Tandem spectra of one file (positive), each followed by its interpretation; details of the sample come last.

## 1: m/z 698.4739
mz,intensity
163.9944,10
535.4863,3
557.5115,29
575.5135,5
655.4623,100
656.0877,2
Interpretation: Ion formula C36H70NNaO8P+; adduct and structure open. This scan alone may not settle the call. Eluted at 18.1 min.

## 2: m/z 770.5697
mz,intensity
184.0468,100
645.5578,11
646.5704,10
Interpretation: Best ion formula, uncertain: C43H81NO8P+. Eluted at 18.1 min.

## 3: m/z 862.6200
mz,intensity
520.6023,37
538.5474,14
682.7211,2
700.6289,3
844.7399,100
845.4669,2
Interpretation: Best ion formula, uncertain: C46H88NO13+. This scan alone may not settle the call. Some main peaks are unassigned, so the spectrum may be mixed. Eluted at 18.3 min.

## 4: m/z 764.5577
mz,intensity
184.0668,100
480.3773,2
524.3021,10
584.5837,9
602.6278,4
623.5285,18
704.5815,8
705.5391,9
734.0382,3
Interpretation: Best ion formula, uncertain: C44H79NO7P+. This scan alone may not settle the call. Some main peaks are unassigned, so the spectrum may be mixed. Eluted at 18.4 min.

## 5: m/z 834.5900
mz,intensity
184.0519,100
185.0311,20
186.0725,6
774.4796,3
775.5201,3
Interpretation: Tentatively the lipid PC 40:7 (C48H82NO8P, [M+H]+). What was isolated is the M+2 isotope of that ion. (p = 0.51). Eluted at 18.4 min.

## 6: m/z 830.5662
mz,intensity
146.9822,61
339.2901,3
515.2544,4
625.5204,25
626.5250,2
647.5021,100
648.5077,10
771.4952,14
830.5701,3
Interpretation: Likely formula C46H82NO8P ([M+Na]+, ion C46H82NNaO8P+). Likely class: Glycerophospholipids. (p = 0.78). Eluted at 18.9 min.
Annotated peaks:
- 146.9822 C2H5NaO4P+
- 515.2544 C27H41NaO6P+
- 771.4952 C43H73NaO8P+ loss of C3H9N
- 830.5701 C46H82NNaO8P+ (precursor)

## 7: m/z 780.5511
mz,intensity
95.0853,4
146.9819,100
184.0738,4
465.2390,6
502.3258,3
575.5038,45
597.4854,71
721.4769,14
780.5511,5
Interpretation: Likely formula C42H80NO8P ([M+Na]+, ion C42H80NNaO8P+). Likely class: Glycerophospholipids. (p = 0.83). Eluted at 19.1 min.
Annotated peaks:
- 146.9819 C2H5NaO4P+
- 465.2390 C23H39NaO6P+
- 721.4769 C39H71NaO8P+ loss of C3H9N
- 780.5511 C42H80NNaO8P+ (precursor)

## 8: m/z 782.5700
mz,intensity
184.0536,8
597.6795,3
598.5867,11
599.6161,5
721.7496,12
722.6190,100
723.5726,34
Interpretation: Best ion formula, uncertain: C44H81NO8P+. Some main peaks are unassigned, so the spectrum may be mixed. Eluted at 19.1 min.

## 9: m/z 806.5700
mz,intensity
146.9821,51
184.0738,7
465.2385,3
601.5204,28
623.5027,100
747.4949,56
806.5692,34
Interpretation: Probably PC 36:3, C44H82NO8P, as [M+Na]+. (p = 0.84). Eluted at 19.3 min.
Annotated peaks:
- 146.9821 C2H5NaO4P+
- 601.5204 C39H69O4+
- 747.4949 C41H73NaO8P+ loss of C3H9N
- 806.5692 C44H82NNaO8P+ (precursor)

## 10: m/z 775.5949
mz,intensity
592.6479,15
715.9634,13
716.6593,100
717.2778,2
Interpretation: Best ion formula, uncertain: C42H84N2O8P+. This scan alone may not settle the call. Some main peaks are unassigned, so the spectrum may be mixed. Eluted at 19.5 min.

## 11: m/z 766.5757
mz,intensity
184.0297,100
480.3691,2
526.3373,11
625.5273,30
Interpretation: Best ion formula, uncertain: C44H81NO7P+. Eluted at 19.6 min.

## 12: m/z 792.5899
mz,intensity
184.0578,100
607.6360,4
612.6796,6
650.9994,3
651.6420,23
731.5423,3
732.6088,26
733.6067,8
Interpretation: Best ion formula, uncertain: C46H83NO7P+. This scan alone may not settle the call. Eluted at 19.6 min.

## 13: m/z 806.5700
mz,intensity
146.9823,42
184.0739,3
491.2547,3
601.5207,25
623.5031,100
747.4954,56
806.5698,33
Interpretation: Probably PC 36:3, C44H82NO8P, as [M+Na]+. (p = 0.84). Eluted at 19.6 min.
Annotated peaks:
- 146.9823 C2H5NaO4P+
- 601.5207 C39H69O4+
- 747.4954 C41H73NaO8P+ loss of C3H9N
- 806.5698 C44H82NNaO8P+ (precursor)

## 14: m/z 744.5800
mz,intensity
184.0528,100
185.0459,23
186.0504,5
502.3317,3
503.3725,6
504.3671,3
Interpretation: Tentatively the lipid PC O-34:3 (C42H80NO7P, [M+H]+). What was isolated is the M+2 isotope of that ion. (p = 0.54). Eluted at 20.0 min.

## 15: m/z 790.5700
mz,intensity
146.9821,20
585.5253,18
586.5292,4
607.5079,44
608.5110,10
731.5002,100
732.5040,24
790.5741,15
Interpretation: Likely formula C44H82NO7P ([M+Na]+, ion C44H82NNaO7P+). Likely class: Glycerophospholipids. (p = 0.77). Eluted at 20.0 min.
Annotated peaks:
- 146.9821 C2H5NaO4P+
- 585.5253 C39H69O3+
- 731.5002 C41H73NaO7P+ loss of C3H9N
- 790.5741 C44H82NNaO7P+ (precursor)

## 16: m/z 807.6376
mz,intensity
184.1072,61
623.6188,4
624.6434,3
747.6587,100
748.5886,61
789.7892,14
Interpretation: Best ion formula, uncertain: C47H88N2O6P+. This scan alone may not settle the call. Eluted at 20.0 min.

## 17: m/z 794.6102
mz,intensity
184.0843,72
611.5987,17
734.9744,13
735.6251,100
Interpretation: Best ion formula, uncertain: C46H85NO7P+. This scan alone may not settle the call. Some main peaks are unassigned, so the spectrum may be mixed. Eluted at 20.0 min.

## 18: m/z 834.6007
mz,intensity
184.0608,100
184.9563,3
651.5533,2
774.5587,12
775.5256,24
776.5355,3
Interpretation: Likely formula C48H84NO8P ([M+H]+, ion C48H85NO8P+). Likely class: Glycerophospholipids. This scan alone may not settle the call. (p = 0.86). Eluted at 20.2 min.
Annotated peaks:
- 184.0608 C8H10NO4+
- 774.5587 C46H79O7P+•
- 775.5256 C45H76O8P+ loss of C3H9N

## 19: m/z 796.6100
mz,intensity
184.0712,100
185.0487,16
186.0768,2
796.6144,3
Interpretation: Best ion formula, uncertain: C46H85NO7P+. What was isolated is the M+2 isotope of that ion. Eluted at 20.2 min.

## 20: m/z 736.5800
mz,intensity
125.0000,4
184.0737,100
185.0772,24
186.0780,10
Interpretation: Tentatively the lipid PC O-32:0;O (C40H82NO8P, [M+H]+). (p = 0.83). Eluted at 20.2 min.
Annotated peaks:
- 184.0737 C5H15NO4P+

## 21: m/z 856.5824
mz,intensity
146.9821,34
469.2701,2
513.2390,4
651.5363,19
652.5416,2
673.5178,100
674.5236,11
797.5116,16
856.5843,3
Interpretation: Tentatively the lipid PC 40:6 (C48H84NO8P, [M+Na]+). (p = 0.61). Eluted at 20.2 min.
Annotated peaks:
- 146.9821 C2H5NaO4P+
- 797.5116 C45H75NaO8P+ loss of C3H9N
- 856.5843 C48H84NNaO8P+ (precursor)

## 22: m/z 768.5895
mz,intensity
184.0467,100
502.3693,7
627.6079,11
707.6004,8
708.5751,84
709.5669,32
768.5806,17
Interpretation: Best ion formula, uncertain: C44H83NO7P+. This scan alone may not settle the call. Eluted at 20.3 min.

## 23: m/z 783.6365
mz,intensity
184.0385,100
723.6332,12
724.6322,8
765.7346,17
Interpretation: Probably SM 40:3;O2, C45H87N2O6P, as [M+H]+. This scan alone may not settle the call. (p = 0.80). Eluted at 20.7 min.
Annotated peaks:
- 184.0385 C11H6NO2+

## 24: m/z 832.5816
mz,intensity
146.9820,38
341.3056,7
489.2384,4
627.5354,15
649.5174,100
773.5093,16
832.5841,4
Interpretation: Tentatively the lipid PC 38:4 (C46H84NO8P, [M+Na]+). (p = 0.50). Eluted at 20.8 min.
Annotated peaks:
- 146.9820 C2H5NaO4P+
- 341.3056 C21H41O3+
- 489.2384 C25H39NaO6P+
- 773.5093 C43H75NaO8P+ loss of C3H9N
- 832.5841 C46H84NNaO8P+ (precursor)

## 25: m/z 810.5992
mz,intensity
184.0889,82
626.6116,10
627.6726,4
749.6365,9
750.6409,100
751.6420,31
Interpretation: Best ion formula, uncertain: C46H85NO8P+. Some main peaks are unassigned, so the spectrum may be mixed. Eluted at 20.8 min.

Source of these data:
Species: Homo sapiens
MS platform: LTQ Velos ETD
Study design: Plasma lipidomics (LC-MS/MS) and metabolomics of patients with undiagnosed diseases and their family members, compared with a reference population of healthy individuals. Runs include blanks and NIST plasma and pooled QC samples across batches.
Method: LC-MS/MS lipidomics, positive mode
Material: blood plasma
Project: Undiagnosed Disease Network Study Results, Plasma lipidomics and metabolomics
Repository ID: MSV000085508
